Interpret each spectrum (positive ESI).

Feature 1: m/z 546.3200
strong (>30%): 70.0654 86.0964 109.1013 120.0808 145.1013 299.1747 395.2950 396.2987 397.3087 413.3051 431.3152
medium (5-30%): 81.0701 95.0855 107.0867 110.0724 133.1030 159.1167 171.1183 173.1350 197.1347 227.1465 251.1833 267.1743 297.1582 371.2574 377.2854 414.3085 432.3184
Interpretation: By mass alone: 159.1167 C12H15+, 145.1013 C11H13+, 120.0808 C8H10N+, 109.1013 C8H13+, 95.0855 C7H11+, 86.0964 C5H12N+, 81.0701 C6H9+, 70.0654 C4H8N+. It comes off at 3.7 min.

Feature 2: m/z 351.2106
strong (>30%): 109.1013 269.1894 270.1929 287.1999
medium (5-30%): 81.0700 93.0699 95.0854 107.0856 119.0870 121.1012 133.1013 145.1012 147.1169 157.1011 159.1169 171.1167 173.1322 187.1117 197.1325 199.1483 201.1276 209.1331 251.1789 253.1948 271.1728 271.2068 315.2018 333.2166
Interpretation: By mass alone: 173.1322 C13H17+, 171.1167 C13H15+, 159.1169 C12H15+, 157.1011 C12H13+, 147.1169 C11H15+, 145.1012 C11H13+, 133.1013 C10H13+, 121.1012 C9H13+, 109.1013 C8H13+, 107.0856 C8H11+, 95.0854 C7H11+, 93.0699 C7H9+, 81.0700 C6H9+. It comes off at 3.9 min.

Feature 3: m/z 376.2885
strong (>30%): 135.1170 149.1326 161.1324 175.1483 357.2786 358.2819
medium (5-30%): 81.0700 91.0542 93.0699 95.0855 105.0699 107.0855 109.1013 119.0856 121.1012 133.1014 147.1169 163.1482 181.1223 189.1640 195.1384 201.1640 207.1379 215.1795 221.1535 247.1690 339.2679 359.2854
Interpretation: By mass alone: 163.1482 C12H19+, 161.1324 C12H17+, 149.1326 C11H17+, 147.1169 C11H15+, 135.1170 C10H15+, 133.1014 C10H13+, 121.1012 C9H13+, 119.0856 C9H11+, 109.1013 C8H13+, 107.0855 C8H11+, 105.0699 C8H9+, 95.0855 C7H11+, 93.0699 C7H9+, 91.0542 C7H7+, 81.0700 C6H9+. It comes off at 5.0 min.

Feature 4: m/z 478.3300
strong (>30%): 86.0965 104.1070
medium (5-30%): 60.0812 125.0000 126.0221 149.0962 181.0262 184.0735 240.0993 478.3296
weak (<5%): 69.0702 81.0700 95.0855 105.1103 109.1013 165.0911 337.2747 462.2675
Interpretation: Likely formula C24H48NO6P ([M+H]+, ion C24H49NO6P+). Class: Glycerophospholipids. (p = 0.92). It comes off at 5.1 min.
Fragment ions: 478.3296 C24H49NO6P+ (precursor) | 240.0993 C8H19NO5P+ | 184.0735 C5H15NO4P+ | 181.0262 C5H10O5P+ | 149.0962 C10H13O+ | 125.0000 C2H6O4P+ | 104.1070 C5H14NO+ | 86.0965 C5H12N+ | 60.0812 C3H10N+

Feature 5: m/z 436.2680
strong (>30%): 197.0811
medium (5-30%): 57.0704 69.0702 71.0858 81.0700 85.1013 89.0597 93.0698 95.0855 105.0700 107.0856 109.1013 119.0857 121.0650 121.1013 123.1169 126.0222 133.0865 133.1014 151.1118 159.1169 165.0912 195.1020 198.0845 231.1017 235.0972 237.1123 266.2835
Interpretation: Likely formula C24H34O6 ([M+NH4]+, ion C24H38NO6+). (p = 0.76). It comes off at 5.4 min.
Fragment ions: 237.1123 C13H17O4+ | 235.0972 C13H15O4+ | 231.1017 C14H15O3+ | 197.0811 C10H13O4+ | 195.1020 C11H15O3+ | 165.0912 C10H13O2+ | 159.1169 C12H15+ | 151.1118 C10H15O+ | 133.1014 C10H13+ | 123.1169 C9H15+ | 121.1013 C9H13+ | 121.0650 C8H9O+ | 119.0857 C9H11+ | 109.1013 C8H13+ | 107.0856 C8H11+ | 105.0700 C8H9+ | 95.0855 C7H11+ | 93.0698 C7H9+ | 85.1013 C6H13+ | 81.0700 C6H9+ | 71.0858 C5H11+ | 69.0702 C5H9+ | 57.0704 C4H9+

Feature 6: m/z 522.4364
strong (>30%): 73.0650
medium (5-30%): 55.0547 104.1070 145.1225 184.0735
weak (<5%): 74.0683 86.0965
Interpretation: Candidate ion formulas, none certain: C28H60NO7+ (score 0.74, explains 86%). Under C28H60NO7+: fragment formulas: 145.1225 C8H17O2+, 73.0650 C4H9O+, 55.0547 C4H7+. It comes off at 5.7 min.

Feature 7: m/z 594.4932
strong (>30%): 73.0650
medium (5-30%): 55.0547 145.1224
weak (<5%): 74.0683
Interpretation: Best ion formula, uncertain: C32H68NO8+. (p = 0.52). It comes off at 5.9 min.
Fragment ions: 145.1224 C8H17O2+ | 73.0650 C4H9O+ | 55.0547 C4H7+
Candidates for C32H64O8 [M+NH4]+, with the chance of each: 1,6,11,16,21,26,31,36-octaoxacyclotetracontane, C1CCOCCCCOCCCCOCCCCOCCCCOCCCCOCCCCOCCCCOC1, p=0.32 | none of these, p=0.68

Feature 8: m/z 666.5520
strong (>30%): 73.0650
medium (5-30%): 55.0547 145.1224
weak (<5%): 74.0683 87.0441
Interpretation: Candidate ion formulas, none certain: C36H76NO9+ (score 0.50, explains 81%). The first would be C36H72O9 as [M+NH4]+. Under C36H76NO9+: fragments: 145.1224 C8H17O2+, 73.0650 C4H9O+, 55.0547 C4H7+. It comes off at 6.1 min.

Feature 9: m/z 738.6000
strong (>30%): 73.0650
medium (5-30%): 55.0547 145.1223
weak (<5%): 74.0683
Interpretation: By mass alone: 55.0547 C4H7+. Candidate ion formulas, none certain: C47H80NO5+ (score 0.21, explains 86%). It comes off at 6.4 min.

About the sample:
Species: Mus musculus
Mass spectrometer: Q Exactive
Sample: treatment: air (control); material: feces; method: RPLC positive mode Q Exactive; health: healthy; medium: high-fat diet; time: age 11.5 weeks; genotype: Ldlr knockout
Dataset: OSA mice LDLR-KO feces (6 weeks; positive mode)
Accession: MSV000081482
